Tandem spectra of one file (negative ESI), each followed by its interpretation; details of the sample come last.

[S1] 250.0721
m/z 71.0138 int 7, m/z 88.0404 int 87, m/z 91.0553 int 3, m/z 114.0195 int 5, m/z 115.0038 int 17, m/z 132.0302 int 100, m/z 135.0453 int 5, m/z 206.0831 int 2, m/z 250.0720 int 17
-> Likely Phenylacetylaspartic acid, O=C(O)CC(NC(=O)Cc1ccccc1)C(=O)O (C12H13NO5, [M-H]-). Class: Carboxylic acids and derivatives. Energy setting: 27.5.
Chance of each structure for C12H13NO5 [M-H]-: Phenylacetylaspartic acid, O=C(O)CC(NC(=O)Cc1ccccc1)C(=O)O: 0.85; not listed: 0.15
Peaks: 250.0720: precursor; 135.0453: C8H7O2-; 132.0302: C4H6NO4- (*NC(CC(=O)O)C(=O)O); 115.0038: C4H3O4- (*C(CC(=O)O)C(=O)O); 114.0195: C4H4NO3-; 88.0404: C3H6NO2-; 71.0138: C3H3O2-

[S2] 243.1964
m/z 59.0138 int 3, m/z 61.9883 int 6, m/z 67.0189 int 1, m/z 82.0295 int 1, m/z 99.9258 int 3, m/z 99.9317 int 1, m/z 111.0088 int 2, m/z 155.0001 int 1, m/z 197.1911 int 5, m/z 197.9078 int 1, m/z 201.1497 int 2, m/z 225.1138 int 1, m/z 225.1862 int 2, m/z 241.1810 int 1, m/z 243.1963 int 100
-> The ion is C14H27O3-. Energy setting: 27.5.

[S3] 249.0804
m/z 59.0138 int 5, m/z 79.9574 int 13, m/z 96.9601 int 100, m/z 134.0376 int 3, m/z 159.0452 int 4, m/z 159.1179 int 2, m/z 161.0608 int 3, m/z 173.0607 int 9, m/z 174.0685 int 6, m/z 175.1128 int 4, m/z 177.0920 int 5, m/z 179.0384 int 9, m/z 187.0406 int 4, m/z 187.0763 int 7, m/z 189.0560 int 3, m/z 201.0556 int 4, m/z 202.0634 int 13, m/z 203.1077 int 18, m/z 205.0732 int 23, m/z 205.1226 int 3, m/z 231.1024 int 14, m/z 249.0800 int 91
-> Candidate ion formulas, none certain: C10H17O5S- 0.18. Energy setting: 27.5.

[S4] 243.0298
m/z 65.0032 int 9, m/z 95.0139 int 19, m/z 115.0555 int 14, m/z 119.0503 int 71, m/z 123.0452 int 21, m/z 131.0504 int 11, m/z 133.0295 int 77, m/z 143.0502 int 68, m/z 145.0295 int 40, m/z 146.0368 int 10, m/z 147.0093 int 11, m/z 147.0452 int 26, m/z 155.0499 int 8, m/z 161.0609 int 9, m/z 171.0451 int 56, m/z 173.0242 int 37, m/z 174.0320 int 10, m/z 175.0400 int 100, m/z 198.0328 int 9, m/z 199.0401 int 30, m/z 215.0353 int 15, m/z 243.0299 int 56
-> Likely formula C13H8O5 ([M-H]-, ion C13H7O5-). Energy setting: 27.5.
Chance of each structure for C13H8O5 [M-H]-: 1,3,8-trihydroxybenzo[c]chromen-6-one, O=c1oc2cc(O)cc(O)c2c2ccc(O)cc12: 0.16; 3,9-dihydroxybenzo[b][1,4]benzodioxepin-6-one, O=C1Oc2cc(O)ccc2Oc2cc(O)ccc21: 0.03; not listed: 0.81
Peaks: 243.0299: precursor; 215.0353: C12H7O4- loss of CO; 199.0401: C12H7O3- loss of CO2; 174.0320: C10H6O3-•; 171.0451: C11H7O2- loss of C2O3; 155.0499: C11H7O- loss of C2O4; 145.0295: C9H5O2- loss of C4H2O3; 143.0502: C10H7O- loss of C3O4; 95.0139: C5H3O2-; 65.0032: C4HO-

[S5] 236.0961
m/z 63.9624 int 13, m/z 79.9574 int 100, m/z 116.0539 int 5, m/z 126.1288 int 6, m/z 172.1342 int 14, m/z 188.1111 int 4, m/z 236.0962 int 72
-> Candidate ion formulas, none certain: C9H18NO4S- 0.89. Top candidate: [M-H]- of C9H19NO4S. Assuming C9H18NO4S-: fragments: 172.1342 C9H18NO2-, 126.1288 C8H16N-, 116.0539 C5H10NS-. Energy setting: 27.5.

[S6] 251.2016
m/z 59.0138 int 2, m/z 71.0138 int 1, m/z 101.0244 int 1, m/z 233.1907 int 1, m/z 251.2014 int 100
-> A weak lead: FA 16:2, C16H28O2, [M-H]-. Energy setting: 27.5.
Peaks: 251.2014: precursor; 233.1907: C16H25O- loss of H2O; 71.0138: C3H3O2-; 59.0138: C2H3O2-

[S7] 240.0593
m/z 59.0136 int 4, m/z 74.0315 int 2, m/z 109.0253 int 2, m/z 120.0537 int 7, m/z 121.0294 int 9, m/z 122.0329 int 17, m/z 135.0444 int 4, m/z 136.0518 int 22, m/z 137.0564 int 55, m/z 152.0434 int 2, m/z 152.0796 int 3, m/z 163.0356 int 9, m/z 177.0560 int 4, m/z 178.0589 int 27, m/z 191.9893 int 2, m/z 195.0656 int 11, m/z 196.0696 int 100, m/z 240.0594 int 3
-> Precursor loses CO2 to 196.0696. Energy setting: 27.5.

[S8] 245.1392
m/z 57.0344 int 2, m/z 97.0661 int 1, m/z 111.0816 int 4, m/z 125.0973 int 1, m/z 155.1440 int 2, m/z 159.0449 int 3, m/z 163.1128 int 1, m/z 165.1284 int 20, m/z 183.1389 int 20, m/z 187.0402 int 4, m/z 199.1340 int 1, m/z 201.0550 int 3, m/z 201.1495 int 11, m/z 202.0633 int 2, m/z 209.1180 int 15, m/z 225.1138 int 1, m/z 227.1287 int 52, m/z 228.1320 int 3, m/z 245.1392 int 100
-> [M-H]- of C12H22O5; a weak lead is 5-hydroxydodecanedioic acid, O=C(O)CCCCCCC(O)CCCC(=O)O or something close to it. Energy setting: 27.5.
Chance of each structure for C12H22O5 [M-H]-: 5-hydroxydodecanedioic acid, O=C(O)CCCCCCC(O)CCCC(=O)O: 0.20; 6-hydroxydodecanedioic acid, O=C(O)CCCCCC(O)CCCCC(=O)O: 0.16; 4-hydroxydodecanedioic acid, O=C(O)CCCCCCCC(O)CCC(=O)O (in silico): 0.06; not listed: 0.58
Peaks: 245.1392: precursor; 227.1287: C12H19O4- loss of H2O; 209.1180: C12H17O3- loss of 2 H2O; 201.1495: C11H21O3- loss of CO2; 183.1389: C11H19O2- loss of CH2O3; 165.1284: C11H17O- loss of CH4O4; 111.0816: C7H11O-; 57.0344: C3H5O-

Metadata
Species named by the depositors: Adiantum capillus-veneris
MS platform: Q Exactive
Data set: Reference metabolome of Adiantum capillus-veneris, several tissues, redundant spectra removed
